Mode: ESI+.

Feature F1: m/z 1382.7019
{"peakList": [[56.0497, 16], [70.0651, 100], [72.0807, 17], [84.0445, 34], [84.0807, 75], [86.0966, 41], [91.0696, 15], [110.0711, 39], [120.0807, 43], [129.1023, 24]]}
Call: By mass alone: 129.1023 C6H13N2O+, 120.0807 C8H10N+, 110.0711 C5H8N3+, 86.0966 C5H12N+, 84.0807 C5H10N+, 84.0445 C4H6NO+, 72.0807 C4H10N+, 70.0651 C4H8N+, 56.0497 C3H6N+. Often a marker: 120.0807 (phenylalanine immonium), 110.0711 (histidine immonium), 86.0966 (leucine or isoleucine immonium); isomers are possible. RT 4.9 min.

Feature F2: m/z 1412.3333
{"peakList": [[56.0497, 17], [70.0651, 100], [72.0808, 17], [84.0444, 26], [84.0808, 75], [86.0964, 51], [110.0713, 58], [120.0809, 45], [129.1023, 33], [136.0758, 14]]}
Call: By mass alone: 136.0758 C8H10NO+, 129.1023 C6H13N2O+, 120.0809 C8H10N+, 110.0713 C5H8N3+, 86.0964 C5H12N+, 84.0808 C5H10N+, 84.0444 C4H6NO+, 72.0808 C4H10N+, 70.0651 C4H8N+, 56.0497 C3H6N+. Often a marker: 120.0809 (phenylalanine immonium), 110.0713 (histidine immonium), 86.0964 (leucine or isoleucine immonium); isomers are possible. RT 4.9 min.

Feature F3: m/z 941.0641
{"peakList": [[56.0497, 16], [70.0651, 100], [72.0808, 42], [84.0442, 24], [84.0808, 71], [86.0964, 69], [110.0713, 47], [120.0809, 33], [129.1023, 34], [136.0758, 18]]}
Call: By mass alone: 136.0758 C8H10NO+, 129.1023 C6H13N2O+, 120.0809 C8H10N+, 110.0713 C5H8N3+, 86.0964 C5H12N+, 84.0808 C5H10N+, 84.0442 C4H6NO+, 72.0808 C4H10N+, 70.0651 C4H8N+, 56.0497 C3H6N+. Often a marker: 136.0758 (tyrosine immonium), 120.0809 (phenylalanine immonium), 110.0713 (histidine immonium); isomers are possible. RT 4.9 min.

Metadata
Sample origin: Mus musculus
MS platform: Q Exactive
Material: cecum
Extract: 70% methanol
Data set: BAAT knockout mouse metabolome
Repository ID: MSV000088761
